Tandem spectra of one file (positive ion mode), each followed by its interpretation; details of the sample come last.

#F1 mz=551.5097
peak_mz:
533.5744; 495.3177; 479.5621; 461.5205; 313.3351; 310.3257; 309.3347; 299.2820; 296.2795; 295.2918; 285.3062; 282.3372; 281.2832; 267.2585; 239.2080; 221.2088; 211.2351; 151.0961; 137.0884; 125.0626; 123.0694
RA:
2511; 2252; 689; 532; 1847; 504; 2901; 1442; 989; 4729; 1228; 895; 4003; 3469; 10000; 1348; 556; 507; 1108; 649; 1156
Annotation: The ion is C35H67O4+. This scan alone may not settle the call. Some main peaks are unassigned, so the spectrum may be mixed. Elutes at 4043 s.

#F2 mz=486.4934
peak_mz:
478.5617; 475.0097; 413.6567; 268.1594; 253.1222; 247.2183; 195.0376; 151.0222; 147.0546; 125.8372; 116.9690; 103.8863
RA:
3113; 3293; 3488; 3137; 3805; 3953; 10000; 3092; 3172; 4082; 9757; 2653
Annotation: Best ion formula, uncertain: C30H64NO3+. This scan alone may not settle the call. Elutes at 4044 s.

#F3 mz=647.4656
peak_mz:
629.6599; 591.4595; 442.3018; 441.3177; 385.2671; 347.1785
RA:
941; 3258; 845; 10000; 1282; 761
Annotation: The ion is C42H64O3P+. This scan alone may not settle the call. Elutes at 4045 s.

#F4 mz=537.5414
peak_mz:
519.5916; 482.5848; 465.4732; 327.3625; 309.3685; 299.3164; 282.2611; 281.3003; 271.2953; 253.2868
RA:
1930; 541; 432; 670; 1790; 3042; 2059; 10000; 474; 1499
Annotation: The ion is C34H69N2O2+. This scan alone may not settle the call. Some main peaks are unassigned, so the spectrum may be mixed. Elutes at 4050 s.

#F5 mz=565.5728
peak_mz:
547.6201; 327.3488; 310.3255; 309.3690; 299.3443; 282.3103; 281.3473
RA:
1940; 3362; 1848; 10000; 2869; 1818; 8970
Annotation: The ion is C36H73N2O2+. This scan alone may not settle the call. Some main peaks are unassigned, so the spectrum may be mixed. Elutes at 4052 s.

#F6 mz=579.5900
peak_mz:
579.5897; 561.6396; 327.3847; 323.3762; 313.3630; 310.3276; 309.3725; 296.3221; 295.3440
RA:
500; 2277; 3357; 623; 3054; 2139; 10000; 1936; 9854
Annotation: The ion is C37H75N2O2+. This scan alone may not settle the call. Some main peaks are unassigned, so the spectrum may be mixed. Elutes at 4052 s.

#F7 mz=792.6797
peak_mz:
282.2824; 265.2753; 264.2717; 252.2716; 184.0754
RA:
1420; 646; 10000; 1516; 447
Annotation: Tentatively the lipid HexCer 42:2;O2 (C48H91NO8, [M+H-H2O]+). Confidence 0.69. Elutes at 4053 s.
Peak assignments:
  282.2824 = C18H36NO+
  264.2717 = C18H34N+
  252.2716 = C17H34N+

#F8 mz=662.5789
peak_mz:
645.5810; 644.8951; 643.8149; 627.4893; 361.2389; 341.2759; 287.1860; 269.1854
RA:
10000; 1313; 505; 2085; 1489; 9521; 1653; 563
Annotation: The ion is C41H76NO5+. This scan alone may not settle the call. Some main peaks are unassigned, so the spectrum may be mixed. Elutes at 4061 s.

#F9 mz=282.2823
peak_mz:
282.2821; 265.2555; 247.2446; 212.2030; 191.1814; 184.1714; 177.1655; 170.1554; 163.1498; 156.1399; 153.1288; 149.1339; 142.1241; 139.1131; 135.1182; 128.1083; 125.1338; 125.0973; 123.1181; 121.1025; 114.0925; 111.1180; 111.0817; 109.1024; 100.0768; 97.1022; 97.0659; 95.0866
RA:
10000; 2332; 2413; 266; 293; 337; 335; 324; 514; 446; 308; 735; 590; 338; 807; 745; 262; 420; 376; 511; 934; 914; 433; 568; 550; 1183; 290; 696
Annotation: Tentatively the lipid FA 18:1 amide (C18H35NO, [M+H]+). Confidence 0.53. Elutes at 4066 s.
Peak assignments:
  282.2821 = C18H36NO+ (precursor)
  265.2555 = C18H33O+ (loss of NH3)
  247.2446 = C18H31+ (loss of H2O + NH3)
  212.2030 = C13H26NO+ (loss of C5H10)
  184.1714 = C11H22NO+ (loss of C7H14)
  170.1554 = C10H20NO+
  156.1399 = C9H18NO+
  153.1288 = C10H17O+
  149.1339 = C11H17+
  142.1241 = C8H16NO+
  139.1131 = C9H15O+
  135.1182 = C10H15+
  128.1083 = C7H14NO+
  125.1338 = C9H17+
  125.0973 = C8H13O+
  123.1181 = C9H15+
  121.1025 = C9H13+
  114.0925 = C6H12NO+
  111.1180 = C8H15+
  111.0817 = C7H11O+
  109.1024 = C8H13+
  100.0768 = C5H10NO+
  97.1022 = C7H13+
  97.0659 = C6H9O+
  95.0866 = C7H11+

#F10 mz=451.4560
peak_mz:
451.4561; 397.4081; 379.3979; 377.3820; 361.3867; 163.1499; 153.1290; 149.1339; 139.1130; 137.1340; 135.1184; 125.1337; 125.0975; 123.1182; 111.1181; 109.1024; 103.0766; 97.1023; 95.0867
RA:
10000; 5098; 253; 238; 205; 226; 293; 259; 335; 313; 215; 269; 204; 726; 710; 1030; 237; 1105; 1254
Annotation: Ranked ion formulas (unconfirmed): C30H59O2+, score 0.73. If C30H59O2+: assigned ions: 397.4081 C26H53O2+, 379.3979 C26H51O+, 377.3820 C26H49O+, 361.3867 C26H49+, 163.1499 C12H19+, 153.1290 C10H17O+, 149.1339 C11H17+, 139.1130 C9H15O+, 137.1340 C10H17+, 135.1184 C10H15+, 125.1337 C9H17+, 125.0975 C8H13O+, 123.1182 C9H15+, 111.1181 C8H15+, 109.1024 C8H13+, 103.0766 C5H11O2+, 97.1023 C7H13+, 95.0867 C7H11+. Elutes at 4067 s.

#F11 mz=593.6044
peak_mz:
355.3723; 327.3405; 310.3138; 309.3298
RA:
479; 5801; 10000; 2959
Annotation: [M+H]+ of C38H76N2O2; probably CCCCCCCCCCCCCCCCCC(=O)NCCNC(=O)CCCCCCCCCCCCCCCCC or a near isomer. Likely class: Fatty Acyls. Confidence 0.74. Elutes at 4067 s.
Peak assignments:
  355.3723 = C22H47N2O+
  327.3405 = C20H43N2O+
  310.3138 = C20H40NO+
  309.3298 = C20H41N2+
Possible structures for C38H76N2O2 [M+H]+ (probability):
  CCCCCCCCCCCCCCCCCC(=O)NCCNC(=O)CCCCCCCCCCCCCCCCC: 0.74
  other: 0.26

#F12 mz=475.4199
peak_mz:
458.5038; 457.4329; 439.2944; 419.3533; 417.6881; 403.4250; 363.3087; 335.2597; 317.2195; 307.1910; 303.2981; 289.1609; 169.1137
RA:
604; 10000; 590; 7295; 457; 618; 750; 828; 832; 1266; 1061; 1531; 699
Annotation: Best ion formula, uncertain: C31H55O3+. This scan alone may not settle the call. Elutes at 4071 s.

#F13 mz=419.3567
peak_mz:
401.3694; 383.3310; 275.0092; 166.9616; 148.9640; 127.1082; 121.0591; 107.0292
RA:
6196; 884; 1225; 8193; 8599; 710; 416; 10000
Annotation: The ion is C27H47O3+. This scan alone may not settle the call. Some main peaks are unassigned, so the spectrum may be mixed. Elutes at 4075 s.

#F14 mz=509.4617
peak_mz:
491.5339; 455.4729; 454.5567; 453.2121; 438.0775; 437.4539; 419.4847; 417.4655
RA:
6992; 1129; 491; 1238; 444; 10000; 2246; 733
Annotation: Best ion formula, uncertain: C32H61O4+. This scan alone may not settle the call. Some main peaks are unassigned, so the spectrum may be mixed. Elutes at 4078 s.

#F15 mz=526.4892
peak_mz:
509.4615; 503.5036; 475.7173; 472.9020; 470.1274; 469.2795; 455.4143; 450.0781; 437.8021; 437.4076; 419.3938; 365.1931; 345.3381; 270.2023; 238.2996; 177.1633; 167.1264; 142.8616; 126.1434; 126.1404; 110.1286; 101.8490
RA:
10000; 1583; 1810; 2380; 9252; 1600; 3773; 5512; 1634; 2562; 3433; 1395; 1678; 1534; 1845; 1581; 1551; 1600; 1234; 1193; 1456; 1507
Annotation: Best ion formula, uncertain: C32H64NO4+. Another ion of the same compound would help confirm this. Elutes at 4078 s.

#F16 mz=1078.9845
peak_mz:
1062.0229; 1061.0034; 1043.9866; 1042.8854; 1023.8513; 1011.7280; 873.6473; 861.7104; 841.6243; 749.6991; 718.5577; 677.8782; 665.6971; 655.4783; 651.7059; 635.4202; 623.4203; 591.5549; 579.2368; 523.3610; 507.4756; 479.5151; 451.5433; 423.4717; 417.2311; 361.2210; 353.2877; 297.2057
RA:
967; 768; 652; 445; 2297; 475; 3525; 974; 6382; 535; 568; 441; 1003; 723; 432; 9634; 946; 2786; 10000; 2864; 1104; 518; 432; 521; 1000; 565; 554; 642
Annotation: Best ion formula, uncertain: C70H128NO6+. Some main peaks are unassigned, so the spectrum may be mixed. Elutes at 4084 s.

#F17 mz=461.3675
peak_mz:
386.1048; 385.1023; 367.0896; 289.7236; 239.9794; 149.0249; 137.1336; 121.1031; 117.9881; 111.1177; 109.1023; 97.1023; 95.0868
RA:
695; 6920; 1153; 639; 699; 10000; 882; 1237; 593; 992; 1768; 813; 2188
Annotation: Likely formula C29H48O4 ([M+H]+, ion C29H49O4+). Likely class: Benzene and substituted derivatives. Confidence 0.82. Elutes at 4096 s.
Peak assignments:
  149.0249 = C8H5O3+
  137.1336 = C10H17+
  121.1031 = C9H13+
  111.1177 = C8H15+
  109.1023 = C8H13+
  97.1023 = C7H13+
  95.0868 = C7H11+
Possible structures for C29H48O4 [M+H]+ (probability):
  1-O-decyl 2-O-undecyl benzene-1,2-dicarboxylate, CCCCCCCCCCCOC(=O)c1ccccc1C(=O)OCCCCCCCCCC: 0.19
  2-henicosoxycarbonylbenzoic acid, CCCCCCCCCCCCCCCCCCCCCOC(=O)c1ccccc1C(=O)O: 0.07
  1-O-decyl 2-O-(9-methyldecyl) benzene-1,2-dicarboxylate, CCCCCCCCCCOC(=O)c1ccccc1C(=O)OCCCCCCCCC(C)C: 0.03
  other: 0.71

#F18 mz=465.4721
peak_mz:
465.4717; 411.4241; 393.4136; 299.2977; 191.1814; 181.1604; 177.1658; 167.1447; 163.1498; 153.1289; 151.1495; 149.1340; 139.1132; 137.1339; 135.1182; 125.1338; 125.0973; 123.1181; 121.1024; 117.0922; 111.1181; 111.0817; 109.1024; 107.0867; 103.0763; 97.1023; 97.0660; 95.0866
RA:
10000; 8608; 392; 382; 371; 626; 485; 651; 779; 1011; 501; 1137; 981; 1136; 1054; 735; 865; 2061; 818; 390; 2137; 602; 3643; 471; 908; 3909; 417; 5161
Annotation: Ranked ion formulas (unconfirmed): C31H61O2+, score 0.60. If C31H61O2+: main product ions: 411.4241 C27H55O2+, 393.4136 C27H53O+, 299.2977 C19H39O2+, 191.1814 C14H23+, 181.1604 C12H21O+, 177.1658 C13H21+, 167.1447 C11H19O+, 163.1498 C12H19+, 153.1289 C10H17O+, 151.1495 C11H19+, 149.1340 C11H17+, 139.1132 C9H15O+, 137.1339 C10H17+, 135.1182 C10H15+, 125.1338 C9H17+, 125.0973 C8H13O+, 123.1181 C9H15+, 121.1024 C9H13+, 117.0922 C6H13O2+, 111.1181 C8H15+, 111.0817 C7H11O+, 109.1024 C8H13+, 107.0867 C8H11+, 103.0763 C5H11O2+, 97.1023 C7H13+, 97.0660 C6H9O+, 95.0866 C7H11+. Elutes at 4099 s.

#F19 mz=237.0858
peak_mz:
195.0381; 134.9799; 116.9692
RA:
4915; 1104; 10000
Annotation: Reads as calcium adduct ion (CaC8H21O3S+). Confidence 0.93. Elutes at 4100 s.

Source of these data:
Source: Mus musculus
MS platform: LTQ Orbitrap Velos
Study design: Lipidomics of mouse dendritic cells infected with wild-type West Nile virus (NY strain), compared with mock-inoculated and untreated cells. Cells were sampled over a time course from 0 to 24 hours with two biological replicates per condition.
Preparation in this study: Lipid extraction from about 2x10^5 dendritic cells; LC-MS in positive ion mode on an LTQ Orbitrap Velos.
Time: 4 h
Material: dendritic cells
Method: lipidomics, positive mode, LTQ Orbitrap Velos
Treatment: mock inoculum
Study: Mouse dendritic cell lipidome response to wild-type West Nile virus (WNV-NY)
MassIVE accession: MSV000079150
